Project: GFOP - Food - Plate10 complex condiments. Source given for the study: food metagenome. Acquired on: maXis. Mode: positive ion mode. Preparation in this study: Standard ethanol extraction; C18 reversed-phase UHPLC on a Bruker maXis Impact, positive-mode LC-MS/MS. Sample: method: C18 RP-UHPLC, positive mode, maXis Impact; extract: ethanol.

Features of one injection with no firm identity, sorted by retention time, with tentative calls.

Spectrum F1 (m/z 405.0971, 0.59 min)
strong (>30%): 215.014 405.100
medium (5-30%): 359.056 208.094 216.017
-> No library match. No confident formula. Neutral losses: C2H6O to 359.056.

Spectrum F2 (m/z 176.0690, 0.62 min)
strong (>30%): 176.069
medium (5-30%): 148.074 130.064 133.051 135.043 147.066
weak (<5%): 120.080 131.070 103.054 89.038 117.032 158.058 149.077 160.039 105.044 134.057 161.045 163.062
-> C10H10NO2+; most likely C10H9NO2 as [M+H]+. No structure assigned. Estimated probability 0.98.
Possible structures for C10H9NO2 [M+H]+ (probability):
1-methylisoquinoline-6,7-diol, Cc1nccc2cc(O)c(O)cc12 0.06
2-methylquinoline-6,7-diol, Cc1ccc2cc(O)c(O)cc2n1 0.04
none of these 0.90
Peak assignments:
176.069 = C10H10NO2+ precursor
160.039 = C9H6NO2+ (loss of CH4)
133.051 = C8H7NO+•
130.064 = C9H8N+ (loss of CH2O2)
120.080 = C8H10N+ (loss of C2O2)
117.032 = C8H5O+ (loss of C2H5NO)
103.054 = C8H7+ (loss of C2H3NO2)
89.038 = C7H5+ (loss of C3H5NO2)

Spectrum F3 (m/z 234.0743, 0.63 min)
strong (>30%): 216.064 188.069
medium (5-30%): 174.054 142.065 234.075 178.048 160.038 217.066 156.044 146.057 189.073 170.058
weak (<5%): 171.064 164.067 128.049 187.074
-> Ion formula probably C12H12NO4+. The call may need more than this one scan. Estimated probability 0.75.
Peak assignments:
234.075 = C12H12NO4+ precursor
216.064 = C12H10NO3+ (loss of H2O)
188.069 = C11H10NO2+ (loss of CH2O2)
178.048 = C9H8NO3+ (loss of C3H4O)
174.054 = C10H8NO2+ (loss of C2H4O2)
160.038 = C9H6NO2+ (loss of C3H6O2)
156.044 = C10H6NO+ (loss of C2H6O3)
142.065 = C10H8N+ (loss of C2H4O4)
128.049 = C9H6N+ (loss of C3H6O4)

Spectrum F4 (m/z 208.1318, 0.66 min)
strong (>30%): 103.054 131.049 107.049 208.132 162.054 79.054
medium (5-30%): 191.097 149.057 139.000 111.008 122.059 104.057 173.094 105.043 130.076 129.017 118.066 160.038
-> Ion formula probably C12H18NO2+. The call may need more than this one scan. Estimated probability 0.64.
Peak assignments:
208.132 = C12H18NO2+ precursor
131.049 = C9H7O+ (loss of C3H11NO)
122.059 = C7H8NO+ (loss of C5H10O)
107.049 = C7H7O+ (loss of C5H11NO)
103.054 = C8H7+ (loss of C4H11NO2)
79.054 = C6H7+ (loss of C6H11NO2)

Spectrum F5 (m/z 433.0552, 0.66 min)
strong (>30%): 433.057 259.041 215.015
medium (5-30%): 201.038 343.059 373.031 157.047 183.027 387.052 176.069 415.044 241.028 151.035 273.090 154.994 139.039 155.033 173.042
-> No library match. Ranked ion formulas (unconfirmed): C20H13F3N2O4P+ (95% of fragment height). Neutral losses: H2O to 415.044. By mass alone: 155.033 C7H7O4+.

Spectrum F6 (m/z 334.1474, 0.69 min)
strong (>30%): 137.059
medium (5-30%): 139.003 129.017 127.037 97.027 145.048 85.028 176.072 111.007 138.059 274.129 101.025 149.057 91.054 170.081 332.145 271.118
weak (<5%): 99.043
-> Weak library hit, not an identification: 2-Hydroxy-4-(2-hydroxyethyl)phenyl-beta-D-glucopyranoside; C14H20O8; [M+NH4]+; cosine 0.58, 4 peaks. No confident formula. By mass alone: 170.081 C8H12NO3+, 111.007 C5H3O3+, 91.054 C7H7+, 85.028 C4H5O2+.

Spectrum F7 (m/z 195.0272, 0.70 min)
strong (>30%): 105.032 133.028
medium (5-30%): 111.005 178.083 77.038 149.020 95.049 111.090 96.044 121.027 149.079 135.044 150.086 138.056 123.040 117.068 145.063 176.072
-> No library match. Ranked ion formulas (unconfirmed): C9H7O5+ (40% of fragment height). The first would be C9H6O5 as [M+H]+. If C9H7O5+: peaks explained: 133.028 C8H5O2+, 121.027 C7H5O2+, 105.032 C7H5O+, 95.049 C6H7O+, 77.038 C6H5+.

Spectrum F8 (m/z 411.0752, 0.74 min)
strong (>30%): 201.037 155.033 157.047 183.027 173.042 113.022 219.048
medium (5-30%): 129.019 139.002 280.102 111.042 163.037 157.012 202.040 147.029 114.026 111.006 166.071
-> Ion formula probably C14H19O14+. Estimated probability 0.80.
Possible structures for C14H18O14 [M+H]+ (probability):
O=C(O)CC(O)(CC(=O)O)C(=O)OCCOC(=O)C(O)(CC(=O)O)CC(=O)O 0.21
O=C(O)CC(O)(CC(=O)OCCOC(=O)CC(O)(CC(=O)O)C(=O)O)C(=O)O 0.21
O=C(O)CC(O)(CC(=O)OC(=O)CC(O)(CC(=O)OCCO)C(=O)O)C(=O)O 0.07
none of these 0.51
Peak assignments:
219.048 = C8H11O7+ (loss of C6H8O7)
201.037 = C8H9O6+
183.027 = C8H7O5+
163.037 = C9H7O3+
157.012 = C6H5O5+
155.033 = C7H7O4+
147.029 = C5H7O5+
113.022 = C5H5O3+
111.006 = C5H3O3+

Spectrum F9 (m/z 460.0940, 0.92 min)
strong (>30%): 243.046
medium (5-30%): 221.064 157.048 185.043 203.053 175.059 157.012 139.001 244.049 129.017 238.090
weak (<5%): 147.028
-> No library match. Ranked ion formulas (unconfirmed): C13H23N3O13P+ (96% of fragment height).

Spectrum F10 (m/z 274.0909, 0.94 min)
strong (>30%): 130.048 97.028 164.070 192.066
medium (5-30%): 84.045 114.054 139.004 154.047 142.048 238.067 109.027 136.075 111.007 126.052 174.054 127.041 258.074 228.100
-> C11H16NO7+; most likely C11H15NO7 as [M+H]+. No structure assigned. Estimated probability 0.73.
Possible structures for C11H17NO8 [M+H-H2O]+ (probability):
O=C(O)C1CCC(=O)N1CC1(O)OCC(O)C(O)C1O 0.08
N-Fructosyl pyroglutamate, O=C(O)C1CCC(=O)N1CC1(O)OC(CO)C(O)C1O 0.07
none of these 0.85
Peak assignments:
174.054 = C10H8NO2+ (loss of CH8O5)
164.070 = C9H10NO2+ (loss of C2H6O5)
136.075 = C8H10NO+ (loss of C3H6O6)
130.048 = C5H8NO3+ (loss of C6H8O4)
114.054 = C5H8NO2+ (loss of C6H8O5)
111.007 = C5H3O3+ (loss of C6H13NO4)
109.027 = C6H5O2+ (loss of C5H11NO5)
97.028 = C5H5O2+ (loss of C6H11NO5)
84.045 = C4H6NO+ (loss of C7H10O6)

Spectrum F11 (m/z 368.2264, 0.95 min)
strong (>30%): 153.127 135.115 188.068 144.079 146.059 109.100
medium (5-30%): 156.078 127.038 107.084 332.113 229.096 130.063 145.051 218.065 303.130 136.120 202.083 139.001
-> Ion formula probably C16H34NO8+. Estimated probability 0.80.
Peak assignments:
153.127 = C10H17O+
135.115 = C10H15+
127.038 = C6H7O3+
109.100 = C8H13+
107.084 = C8H11+

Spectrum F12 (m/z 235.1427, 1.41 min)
strong (>30%): 147.043 119.048
medium (5-30%): 187.076 215.071 200.046 162.055 172.051 135.042 235.139 128.062 148.045 91.053 134.056 116.058
weak (<5%): 144.044 131.082 98.098 133.028
-> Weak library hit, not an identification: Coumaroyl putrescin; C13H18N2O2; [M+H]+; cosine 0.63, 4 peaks. Ranked ion formulas (unconfirmed): C13H19N2O2+ (47% of fragment height). By mass alone: 91.053 C7H7+.

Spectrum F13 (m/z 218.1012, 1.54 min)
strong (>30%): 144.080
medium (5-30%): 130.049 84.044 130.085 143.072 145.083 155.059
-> C9H16NO5+; most likely C9H15NO5 as [M+H]+. No structure assigned. Much of the strong signal is not assigned to this ion.

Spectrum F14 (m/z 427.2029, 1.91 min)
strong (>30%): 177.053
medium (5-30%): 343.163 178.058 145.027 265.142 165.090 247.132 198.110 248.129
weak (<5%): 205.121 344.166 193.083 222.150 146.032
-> C20H31N2O8+; most likely C20H30N2O8 as [M+H]+. No structure assigned. Much of the strong signal is not assigned to this ion.

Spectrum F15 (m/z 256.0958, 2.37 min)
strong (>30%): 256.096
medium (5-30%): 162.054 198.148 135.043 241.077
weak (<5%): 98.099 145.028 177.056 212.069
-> Ion formula probably C15H14NO3+. Estimated probability 0.84.
Possible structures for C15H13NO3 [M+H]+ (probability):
1-hydroxy-3-methoxy-10-methylacridin-9-one, COc1cc(O)c2c(=O)c3ccccc3n(C)c2c1 0.17
none of these 0.83
Peak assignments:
256.096 = C15H14NO3+ precursor
212.069 = C13H10NO2+ (loss of C2H4O)
177.056 = C13H7N+•
162.054 = C9H8NO2+ (loss of C6H6O)
145.028 = C9H5O2+ (loss of C6H9NO)
